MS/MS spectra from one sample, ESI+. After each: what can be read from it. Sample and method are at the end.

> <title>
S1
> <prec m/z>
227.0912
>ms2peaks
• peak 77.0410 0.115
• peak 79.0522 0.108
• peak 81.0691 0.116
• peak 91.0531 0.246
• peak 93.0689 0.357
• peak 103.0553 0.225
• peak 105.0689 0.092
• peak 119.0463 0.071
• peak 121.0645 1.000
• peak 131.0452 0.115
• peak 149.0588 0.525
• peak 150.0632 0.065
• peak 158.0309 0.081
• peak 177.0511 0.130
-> [M+H]+ of C11H14O5; a weak lead is Genipin, COC(=O)C1=COC(O)C2C(CO)=CCC12 or something close to it. Likely class: Prenol lipids. (p = 0.57). RT 153 s.
Possible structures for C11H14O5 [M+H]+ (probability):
- Genipin, COC(=O)C1=COC(O)C2C(CO)=CCC12 33%
- Verbenalol, COC(=O)C1=COC(O)C2C(C)CC(=O)C12 11%
- COC1OC=C(C(=O)O)C2CC=C(CO)C12 3%
- something else 53%

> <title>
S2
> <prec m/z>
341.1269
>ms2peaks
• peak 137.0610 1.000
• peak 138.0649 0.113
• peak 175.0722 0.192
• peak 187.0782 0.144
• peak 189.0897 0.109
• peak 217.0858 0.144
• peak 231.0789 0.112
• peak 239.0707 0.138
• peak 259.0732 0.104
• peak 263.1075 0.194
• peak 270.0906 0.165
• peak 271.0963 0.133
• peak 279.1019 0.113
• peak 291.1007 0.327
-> Reads as metal adduct ion. (p = 0.53). RT 380 s.

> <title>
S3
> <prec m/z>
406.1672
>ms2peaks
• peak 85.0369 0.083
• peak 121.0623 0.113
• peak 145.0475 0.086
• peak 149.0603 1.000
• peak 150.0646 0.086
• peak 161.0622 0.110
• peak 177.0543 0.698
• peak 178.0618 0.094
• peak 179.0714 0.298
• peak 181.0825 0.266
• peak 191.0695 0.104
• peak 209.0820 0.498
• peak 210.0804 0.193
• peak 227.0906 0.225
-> Likely Geniposide, COC(=O)C1=COC(OC2OC(CO)C(O)C(O)C2O)C2C(CO)=CCC12 or a close isomer (C17H24O10, [M+NH4]+). Likely class: Prenol lipids. (p = 0.84). RT 61 s.
Possible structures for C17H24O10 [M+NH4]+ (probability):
- Geniposide, COC(=O)C1=COC(OC2OC(CO)C(O)C(O)C2O)C2C(CO)=CCC12 35%
- 7,8-Dehydropenstemonoside, COC(=O)C1=COC(OC2OC(CO)C(O)C(O)C2O)C2C(C)=CC(O)C12 6%
- something else 59%

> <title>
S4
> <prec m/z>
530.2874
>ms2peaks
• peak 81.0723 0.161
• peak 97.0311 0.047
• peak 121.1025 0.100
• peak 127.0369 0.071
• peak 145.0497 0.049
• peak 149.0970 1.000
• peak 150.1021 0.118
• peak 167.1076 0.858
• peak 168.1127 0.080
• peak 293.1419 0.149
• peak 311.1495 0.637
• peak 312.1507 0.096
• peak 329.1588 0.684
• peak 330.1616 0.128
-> [M+NH4]+ of C26H40O10; a weak lead is Cuniloside, CC(C)(O)C1CC=C(C(=O)OCC2OC(OC(=O)C3=CCC(C(C)(C)O)CC3)C(O)C(O)C2O)CC1 or something close to it. Likely class: Saccharolipids. (p = 0.65). RT 499 s.
Possible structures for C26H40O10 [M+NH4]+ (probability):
- Cuniloside, CC(C)(O)C1CC=C(C(=O)OCC2OC(OC(=O)C3=CCC(C(C)(C)O)CC3)C(O)C(O)C2O)CC1 33%
- C=CC(C)(O)CCC=C(C)C(=O)OC1OC(COC(=O)C2=CCC(C(C)(C)O)CC2)C(O)C(O)C1O 5%
- something else 62%

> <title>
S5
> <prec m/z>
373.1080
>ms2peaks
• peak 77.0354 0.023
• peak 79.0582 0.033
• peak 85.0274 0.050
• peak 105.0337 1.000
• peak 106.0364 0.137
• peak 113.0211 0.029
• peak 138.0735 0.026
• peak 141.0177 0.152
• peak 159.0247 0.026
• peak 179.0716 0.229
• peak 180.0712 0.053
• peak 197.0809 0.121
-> Ion formula probably C16H21O10+. A better scan would help confirm this. (p = 0.61). RT 278 s.
Possible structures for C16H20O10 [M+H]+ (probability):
- O=C(OCC(O)COC1OC(C(=O)O)C(O)C(O)C1O)c1ccccc1 30%
- O=C(OCC(CO)OC1OC(C(=O)O)C(O)C(O)C1O)c1ccccc1 (in silico) 4%
- something else 66%

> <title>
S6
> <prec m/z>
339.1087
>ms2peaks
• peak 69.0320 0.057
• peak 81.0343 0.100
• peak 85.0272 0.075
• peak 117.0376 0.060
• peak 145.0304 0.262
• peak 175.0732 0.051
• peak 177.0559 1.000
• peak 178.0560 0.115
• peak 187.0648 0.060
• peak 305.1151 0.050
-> Losses from the precursor: C6H10O5 to 177.0559. [M+H-H2O]+ of C16H20O9; a weak lead is HY-N2723, COc1cc(C=CC(=O)OCC2OC(O)C(O)C(O)C2O)ccc1O or something close to it. Likely class: Cinnamic acids and derivatives. (p = 0.50). RT 521 s.
Possible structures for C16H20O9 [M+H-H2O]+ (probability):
- HY-N2723, COc1cc(C=CC(=O)OCC2OC(O)C(O)C(O)C2O)ccc1O 10%
- Feruloyl Hexoside, COc1cc(C=CC(=O)OC2OC(CO)C(O)C(O)C2O)ccc1O 10%
- something else 80%

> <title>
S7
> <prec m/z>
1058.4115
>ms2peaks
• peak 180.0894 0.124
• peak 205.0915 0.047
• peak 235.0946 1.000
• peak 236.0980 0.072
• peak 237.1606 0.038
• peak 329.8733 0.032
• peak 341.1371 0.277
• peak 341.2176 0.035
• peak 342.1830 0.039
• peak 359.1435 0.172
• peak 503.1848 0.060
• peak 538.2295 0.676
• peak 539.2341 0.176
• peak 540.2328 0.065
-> Ion C52H68NO22+, likely [2M+NH4]+ of C26H32O11; structure open. Another ion of the same compound would help confirm this. (p = 0.81). RT 377 s.

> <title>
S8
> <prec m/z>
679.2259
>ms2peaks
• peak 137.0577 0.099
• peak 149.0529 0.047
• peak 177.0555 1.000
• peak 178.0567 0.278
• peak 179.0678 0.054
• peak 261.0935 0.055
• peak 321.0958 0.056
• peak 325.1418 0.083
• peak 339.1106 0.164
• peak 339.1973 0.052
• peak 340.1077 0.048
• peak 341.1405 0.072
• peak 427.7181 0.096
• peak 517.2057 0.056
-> Ion formula probably C32H39O16+. A better scan would help confirm this. (p = 0.65). RT 539 s.

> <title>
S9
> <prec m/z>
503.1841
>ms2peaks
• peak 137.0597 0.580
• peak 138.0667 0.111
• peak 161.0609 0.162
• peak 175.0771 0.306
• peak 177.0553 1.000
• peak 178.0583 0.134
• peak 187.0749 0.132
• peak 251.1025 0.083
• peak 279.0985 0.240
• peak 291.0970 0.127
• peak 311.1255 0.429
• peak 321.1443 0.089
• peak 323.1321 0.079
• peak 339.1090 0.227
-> [M+H-H2O]+ of C26H32O11; a weak lead is Dehydrodiconiferyl alcohol 4-O-beta-D-glucopyranoside, COc1cc(C2Oc3c(OC)cc(C=CCO)cc3C2CO)ccc1OC1OC(CO)C(O)C(O)C1O or something close to it. A better scan would help confirm this. (p = 0.57). RT 342 s.
Possible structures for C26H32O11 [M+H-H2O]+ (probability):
- Dehydrodiconiferyl alcohol 4-O-beta-D-glucopyranoside, COc1cc(C2Oc3c(OC)cc(C=CCO)cc3C2CO)ccc1OC1OC(CO)C(O)C(O)C1O 17%
- something else 83%

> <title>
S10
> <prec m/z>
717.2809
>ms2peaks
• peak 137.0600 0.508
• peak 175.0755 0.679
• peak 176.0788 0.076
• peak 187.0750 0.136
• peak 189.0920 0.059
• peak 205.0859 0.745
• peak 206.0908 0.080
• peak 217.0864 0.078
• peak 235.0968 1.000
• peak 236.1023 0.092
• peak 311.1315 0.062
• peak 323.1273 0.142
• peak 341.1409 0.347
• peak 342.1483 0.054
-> Ion formula probably C36H45O15+. (p = 0.82). RT 395 s.

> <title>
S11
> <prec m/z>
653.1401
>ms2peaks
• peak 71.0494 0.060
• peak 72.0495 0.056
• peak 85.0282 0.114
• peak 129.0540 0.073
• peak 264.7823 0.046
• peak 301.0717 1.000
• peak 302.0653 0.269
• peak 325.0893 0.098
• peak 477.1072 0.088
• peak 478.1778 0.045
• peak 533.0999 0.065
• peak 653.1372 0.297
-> Ion formula probably C28H29O18+. (p = 0.72). RT 343 s.
Possible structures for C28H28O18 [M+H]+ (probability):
- COc1cc(-c2cc(=O)c3c(O)cc(OC(=O)C4OC(OC(=O)C5OC(O)C(O)C(O)C5O)C(O)C(O)C4O)cc3o2)ccc1O 41%
- something else 59%

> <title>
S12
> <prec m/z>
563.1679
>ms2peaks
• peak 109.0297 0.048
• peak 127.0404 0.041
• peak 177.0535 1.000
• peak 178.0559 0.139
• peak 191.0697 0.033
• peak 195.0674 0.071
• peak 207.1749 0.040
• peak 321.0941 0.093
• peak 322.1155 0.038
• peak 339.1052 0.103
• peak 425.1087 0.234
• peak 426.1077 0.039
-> Ion C27H31O13+, likely [M+H]+ of C27H30O13; structure open. (p = 0.82). RT 464 s.
Possible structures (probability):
- COC(=O)C1=COC(OC2OC(COC(=O)C=Cc3ccc(O)c(OC)c3)C(O)C(O)C2O)C2C(CO)=CC(O)C12 as [M+H-H2O]+ 14%
- COc1cc(C=CC(=O)OCC2OC(Oc3c(OC)cc(C=CC(=O)O)cc3OC)C(O)C(O)C2O)ccc1O as [M+H]+ (in silico) 3%
- something else 83%

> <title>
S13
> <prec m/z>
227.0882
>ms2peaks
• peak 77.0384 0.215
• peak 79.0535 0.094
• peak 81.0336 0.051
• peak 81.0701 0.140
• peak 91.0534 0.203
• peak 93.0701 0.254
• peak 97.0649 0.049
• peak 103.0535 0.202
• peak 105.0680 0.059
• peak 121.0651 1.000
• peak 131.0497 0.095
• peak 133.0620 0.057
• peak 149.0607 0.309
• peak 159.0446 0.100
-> [M+H]+ of C11H14O5; best candidate, uncertain: Genipin, COC(=O)C1=COC(O)C2C(CO)=CCC12. Likely class: Prenol lipids. A better scan would help confirm this. (p = 0.57). RT 177 s.
Possible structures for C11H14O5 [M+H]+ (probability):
- Genipin, COC(=O)C1=COC(O)C2C(CO)=CCC12 57%
- Verbenalol, COC(=O)C1=COC(O)C2C(C)CC(=O)C12 9%
- COC1OC=C(C(=O)O)C2CC=C(CO)C12 3%
- something else 31%

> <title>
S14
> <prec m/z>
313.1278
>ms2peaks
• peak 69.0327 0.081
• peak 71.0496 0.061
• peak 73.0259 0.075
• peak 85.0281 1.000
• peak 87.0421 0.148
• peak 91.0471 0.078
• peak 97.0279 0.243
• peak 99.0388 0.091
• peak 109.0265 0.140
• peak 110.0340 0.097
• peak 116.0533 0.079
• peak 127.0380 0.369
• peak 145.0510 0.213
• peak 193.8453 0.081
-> Ion formula probably C15H21O7+. (p = 0.51). RT 248 s.

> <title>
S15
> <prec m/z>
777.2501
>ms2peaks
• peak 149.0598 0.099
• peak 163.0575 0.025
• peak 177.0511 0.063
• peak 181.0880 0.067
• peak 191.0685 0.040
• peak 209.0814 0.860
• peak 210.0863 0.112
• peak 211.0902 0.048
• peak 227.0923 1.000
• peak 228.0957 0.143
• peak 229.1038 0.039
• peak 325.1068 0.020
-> Ion formula probably C33H45O21+. (p = 0.66). RT 200 s.

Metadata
Species: Eremophila maculata
Acquired on: micrOTOF-Q II
Study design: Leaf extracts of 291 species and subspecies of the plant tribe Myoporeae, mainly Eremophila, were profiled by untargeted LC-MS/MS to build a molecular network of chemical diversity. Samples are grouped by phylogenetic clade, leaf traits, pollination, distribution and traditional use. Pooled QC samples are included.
Setting: eremean
Material: leaf extract
Phylogenetic clade: h
Project: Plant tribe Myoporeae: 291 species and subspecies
